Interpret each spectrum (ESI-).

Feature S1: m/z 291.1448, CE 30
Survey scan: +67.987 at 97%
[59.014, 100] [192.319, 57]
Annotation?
Best ion formula, uncertain: C13H23O7-. A better scan would help confirm this. (p = 0.83). Eluted at 27.7 min.
Annotated peaks: 59.014 C2H3O2-
Ranked candidates for C12H22O5 [M+HCOO]-: Lentzeoside F, CCC=CCCOC1OC(C)C(O)C(O)C1O: 19%; none of these: 81%

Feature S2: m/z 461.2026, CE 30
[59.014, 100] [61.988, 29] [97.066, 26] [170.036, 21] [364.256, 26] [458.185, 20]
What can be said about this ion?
Composition C21H33O11-; not identified further. A better scan would help confirm this. (p = 0.97) The spectrum may be mixed. Eluted at 27.7 min.
Annotated peaks: 59.014 C2H3O2-; 97.066 C6H9O-; 170.036 C11H6O2-•

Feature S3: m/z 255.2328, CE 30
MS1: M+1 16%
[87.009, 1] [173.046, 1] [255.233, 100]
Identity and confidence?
Best ion formula, uncertain: C16H31O2-. A better scan would help confirm this. Eluted at 27.7 min.

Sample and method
Organism: Caenorhabditis elegans
MS platform: Thermo Orbitrap ID-X Tribrid
Study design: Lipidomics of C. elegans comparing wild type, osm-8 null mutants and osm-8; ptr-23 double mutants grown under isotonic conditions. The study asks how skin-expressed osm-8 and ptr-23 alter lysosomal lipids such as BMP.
Run details: method: negative mode lipidomics, C18; material: whole worms (day 1 adults); medium: NGM plates with OP50, 51 mM NaCl; time: day 1 adult; genotype: wild type
Study: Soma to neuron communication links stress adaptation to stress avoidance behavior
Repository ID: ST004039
